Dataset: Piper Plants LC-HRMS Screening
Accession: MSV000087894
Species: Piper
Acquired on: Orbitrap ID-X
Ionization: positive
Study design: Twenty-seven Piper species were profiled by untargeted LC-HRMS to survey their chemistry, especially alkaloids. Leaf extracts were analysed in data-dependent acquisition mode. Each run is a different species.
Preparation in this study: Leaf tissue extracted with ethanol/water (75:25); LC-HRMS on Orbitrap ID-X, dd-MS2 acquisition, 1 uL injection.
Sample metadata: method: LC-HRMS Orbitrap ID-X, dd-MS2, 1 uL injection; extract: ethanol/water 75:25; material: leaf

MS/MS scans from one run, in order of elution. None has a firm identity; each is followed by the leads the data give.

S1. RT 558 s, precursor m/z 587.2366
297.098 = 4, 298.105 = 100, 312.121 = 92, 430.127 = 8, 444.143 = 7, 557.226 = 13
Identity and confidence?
Precursor loses CH2O to 557.226. Ranked ion formulas (unconfirmed): C31H36N2NaO8+ (score 0.31, explains 96%). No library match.

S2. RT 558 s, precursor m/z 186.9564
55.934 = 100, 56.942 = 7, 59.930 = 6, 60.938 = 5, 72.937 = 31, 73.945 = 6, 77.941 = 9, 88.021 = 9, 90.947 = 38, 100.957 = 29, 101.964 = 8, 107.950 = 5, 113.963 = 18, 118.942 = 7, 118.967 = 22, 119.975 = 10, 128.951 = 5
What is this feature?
Likely inorganic or metal-containing ion. Estimated probability 0.80.

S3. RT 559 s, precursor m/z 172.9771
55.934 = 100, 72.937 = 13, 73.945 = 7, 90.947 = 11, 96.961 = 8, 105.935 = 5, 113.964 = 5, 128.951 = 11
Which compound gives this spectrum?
Likely inorganic or metal-containing ion. Estimated probability 0.80.

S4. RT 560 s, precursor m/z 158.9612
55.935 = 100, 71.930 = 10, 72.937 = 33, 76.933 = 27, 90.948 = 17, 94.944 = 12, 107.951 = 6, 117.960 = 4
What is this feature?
Likely inorganic or metal-containing ion. Estimated probability 0.80.

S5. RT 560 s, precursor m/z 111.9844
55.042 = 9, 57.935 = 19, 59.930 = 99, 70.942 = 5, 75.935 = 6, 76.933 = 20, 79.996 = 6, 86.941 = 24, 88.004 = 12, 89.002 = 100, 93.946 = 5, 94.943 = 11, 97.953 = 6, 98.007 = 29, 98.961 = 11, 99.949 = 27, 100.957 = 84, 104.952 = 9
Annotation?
Likely inorganic or metal-containing ion. Estimated probability 0.80.

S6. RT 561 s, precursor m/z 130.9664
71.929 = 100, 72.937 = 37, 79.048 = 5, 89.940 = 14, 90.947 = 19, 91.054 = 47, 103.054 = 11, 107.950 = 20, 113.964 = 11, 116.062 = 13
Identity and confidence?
Likely inorganic or metal-containing ion. Estimated probability 0.80.

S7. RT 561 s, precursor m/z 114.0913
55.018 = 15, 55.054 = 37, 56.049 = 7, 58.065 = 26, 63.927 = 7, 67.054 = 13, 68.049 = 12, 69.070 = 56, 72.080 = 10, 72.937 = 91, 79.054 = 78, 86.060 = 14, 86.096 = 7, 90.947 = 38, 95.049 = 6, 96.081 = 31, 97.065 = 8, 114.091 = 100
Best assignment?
Ion C6H12NO+, likely [M+H]+ of C6H11NO; structure open. Estimated probability 0.79.
Ranked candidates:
12% Caprolactam, OC1=NCCCCC1 as [M+H]+
4% Aminocaproic acid, NCCCCCC(=O)O as [M+H-H2O]+
4% Leucine, CC(C)CC(N)C(=O)O as [M+H-H2O]+
3% 3-iminohexan-2-one, CCCC(=N)C(C)=O as [M+H]+
77% none of these
Annotated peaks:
m/z 114.091 precursor
m/z 97.065 C6H9O+
m/z 96.081 C6H10N+
m/z 86.096 C5H12N+
m/z 86.060 C4H8NO+
m/z 79.054 C6H7+
m/z 72.080 C4H10N+
m/z 69.070 C5H9+
m/z 68.049 C4H6N+
m/z 67.054 C5H7+
m/z 58.065 C3H8N+
m/z 56.049 C3H6N+
m/z 55.054 C4H7+
m/z 55.018 C3H3O+

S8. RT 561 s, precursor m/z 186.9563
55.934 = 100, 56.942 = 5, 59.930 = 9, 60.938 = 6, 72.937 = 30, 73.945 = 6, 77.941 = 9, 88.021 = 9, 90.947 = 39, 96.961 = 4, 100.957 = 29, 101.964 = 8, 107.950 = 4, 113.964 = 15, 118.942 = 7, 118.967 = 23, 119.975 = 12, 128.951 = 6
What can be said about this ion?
Likely inorganic or metal-containing ion. Estimated probability 0.80.

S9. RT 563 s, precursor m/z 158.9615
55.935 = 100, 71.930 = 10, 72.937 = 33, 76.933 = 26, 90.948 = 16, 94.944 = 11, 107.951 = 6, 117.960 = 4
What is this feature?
Likely inorganic or metal-containing ion. Estimated probability 0.80.

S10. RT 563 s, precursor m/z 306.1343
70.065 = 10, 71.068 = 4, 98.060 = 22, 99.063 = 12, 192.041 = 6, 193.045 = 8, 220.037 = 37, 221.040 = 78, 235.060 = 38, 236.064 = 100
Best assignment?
Ion formula C16H20NO5+; adduct and structure open. Much of the strong signal is not assigned to this ion.

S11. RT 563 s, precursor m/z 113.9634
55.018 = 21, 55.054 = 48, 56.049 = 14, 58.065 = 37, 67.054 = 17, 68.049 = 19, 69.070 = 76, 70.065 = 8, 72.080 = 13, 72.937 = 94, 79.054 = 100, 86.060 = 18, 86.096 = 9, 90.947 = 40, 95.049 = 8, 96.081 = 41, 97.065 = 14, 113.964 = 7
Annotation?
Formula: undetermined. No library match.

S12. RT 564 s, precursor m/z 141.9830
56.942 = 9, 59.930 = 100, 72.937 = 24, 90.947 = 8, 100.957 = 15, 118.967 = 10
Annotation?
Likely inorganic or metal-containing ion. Estimated probability 0.80.

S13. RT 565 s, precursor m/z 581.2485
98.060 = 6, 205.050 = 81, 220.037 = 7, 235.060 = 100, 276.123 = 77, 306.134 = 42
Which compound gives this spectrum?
[M+H]+ of C31H36N2O9; a weak lead is COc1cc2c(cc1C1C(C(=O)N3CCCC3)C(c3cc4c(c(OC)c3OC)OCO4)C1C(=O)N1CCCC1)OCO2 or something close to it. Estimated probability 0.52.
Ranked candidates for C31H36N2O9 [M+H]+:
46% COc1cc2c(cc1C1C(C(=O)N3CCCC3)C(c3cc4c(c(OC)c3OC)OCO4)C1C(=O)N1CCCC1)OCO2
54% none of these
Annotated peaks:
m/z 306.134 C16H20NO5+
m/z 276.123 C15H18NO4+
m/z 235.060 C12H11O5+
m/z 205.050 C11H9O4+
m/z 98.060 C5H8NO+

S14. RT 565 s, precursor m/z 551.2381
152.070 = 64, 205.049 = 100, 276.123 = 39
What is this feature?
Ion formula probably C30H35N2O8+. Another ion of the same compound would help confirm this. Estimated probability 0.66.
Annotated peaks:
m/z 276.123 C15H18NO4+
m/z 205.049 C11H9O4+
m/z 152.070 C8H10NO2+

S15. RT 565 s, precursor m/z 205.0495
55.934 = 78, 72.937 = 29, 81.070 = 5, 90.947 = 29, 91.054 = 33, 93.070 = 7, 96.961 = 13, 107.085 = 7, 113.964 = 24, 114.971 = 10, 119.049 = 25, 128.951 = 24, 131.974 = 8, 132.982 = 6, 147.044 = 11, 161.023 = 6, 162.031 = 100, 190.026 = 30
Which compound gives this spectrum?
Ion formula probably C11H9O4+. May be an in-source fragment. Much of the strong signal is not assigned to this ion.

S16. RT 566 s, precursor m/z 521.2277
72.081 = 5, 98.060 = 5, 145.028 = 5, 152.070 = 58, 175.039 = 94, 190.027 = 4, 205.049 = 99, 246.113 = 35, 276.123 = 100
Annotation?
Ranked ion formulas (unconfirmed): C29H33N2O7+ (score 0.52, explains 83%). Top candidate: [M+H]+ of C29H32N2O7. Assuming C29H33N2O7+: peaks explained: 276.123 C15H18NO4+, 246.113 C14H16NO3+, 205.049 C11H9O4+, 175.039 C10H7O3+, 152.070 C8H10NO2+, 145.028 C9H5O2+, 98.060 C5H8NO+, 72.081 C4H10N+. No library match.

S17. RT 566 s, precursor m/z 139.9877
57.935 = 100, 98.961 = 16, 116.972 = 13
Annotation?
Likely inorganic or metal-containing ion. Estimated probability 0.80.

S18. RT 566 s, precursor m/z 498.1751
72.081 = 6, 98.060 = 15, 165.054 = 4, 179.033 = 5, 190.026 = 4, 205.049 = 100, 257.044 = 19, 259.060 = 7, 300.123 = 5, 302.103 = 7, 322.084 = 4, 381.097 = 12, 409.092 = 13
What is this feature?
Ion formula probably C26H28NO9+. Estimated probability 0.51.
Annotated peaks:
m/z 409.092 C22H17O8+
m/z 381.097 C21H17O7+
m/z 300.123 C17H18NO4+
m/z 259.060 C14H11O5+
m/z 257.044 C14H9O5+
m/z 205.049 C11H9O4+
m/z 179.033 C9H7O4+
m/z 165.054 C9H9O3+
m/z 98.060 C5H8NO+
m/z 72.081 C4H10N+

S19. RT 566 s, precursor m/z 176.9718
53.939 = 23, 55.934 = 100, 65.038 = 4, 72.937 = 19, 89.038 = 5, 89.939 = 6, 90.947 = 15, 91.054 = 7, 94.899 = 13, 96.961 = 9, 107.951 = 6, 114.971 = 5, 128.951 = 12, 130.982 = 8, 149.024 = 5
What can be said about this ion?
Likely inorganic or metal-containing ion. Estimated probability 0.80.

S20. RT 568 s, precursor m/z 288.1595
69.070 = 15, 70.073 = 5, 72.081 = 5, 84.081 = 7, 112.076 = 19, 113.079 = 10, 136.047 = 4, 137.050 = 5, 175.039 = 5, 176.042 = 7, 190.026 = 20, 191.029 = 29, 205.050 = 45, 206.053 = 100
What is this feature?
Ion formula probably C17H22NO3+. Much of the strong signal is not assigned to this ion.

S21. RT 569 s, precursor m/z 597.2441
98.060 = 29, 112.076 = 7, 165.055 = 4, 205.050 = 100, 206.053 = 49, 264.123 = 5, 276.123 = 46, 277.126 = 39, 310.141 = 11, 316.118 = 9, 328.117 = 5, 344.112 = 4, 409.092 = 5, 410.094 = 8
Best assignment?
By mass alone: 112.076 C6H10NO+, 98.060 C5H8NO+. Formula: undetermined. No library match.

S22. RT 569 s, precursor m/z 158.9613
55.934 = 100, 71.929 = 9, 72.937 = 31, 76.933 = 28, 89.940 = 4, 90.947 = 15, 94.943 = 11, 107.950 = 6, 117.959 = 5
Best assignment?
Likely inorganic or metal-containing ion. Estimated probability 0.80.

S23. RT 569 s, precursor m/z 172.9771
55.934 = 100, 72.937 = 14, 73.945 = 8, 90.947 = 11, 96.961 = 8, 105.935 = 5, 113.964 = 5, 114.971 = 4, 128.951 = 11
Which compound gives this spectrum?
Likely inorganic or metal-containing ion. Estimated probability 0.80.

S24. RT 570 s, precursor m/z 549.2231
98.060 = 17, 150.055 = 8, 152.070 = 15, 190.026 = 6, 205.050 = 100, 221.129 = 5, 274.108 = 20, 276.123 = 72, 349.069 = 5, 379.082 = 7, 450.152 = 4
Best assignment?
By mass alone: 152.070 C8H10NO2+, 98.060 C5H8NO+. Formula: undetermined. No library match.

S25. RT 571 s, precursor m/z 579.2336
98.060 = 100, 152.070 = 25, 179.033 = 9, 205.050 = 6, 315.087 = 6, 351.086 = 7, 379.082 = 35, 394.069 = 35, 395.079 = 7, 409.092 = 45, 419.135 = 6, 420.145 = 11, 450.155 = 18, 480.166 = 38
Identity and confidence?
By mass alone: 152.070 C8H10NO2+, 98.060 C5H8NO+. Ranked ion formulas (unconfirmed): C31H35N2O9+ (score 0.16, explains 93%). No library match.
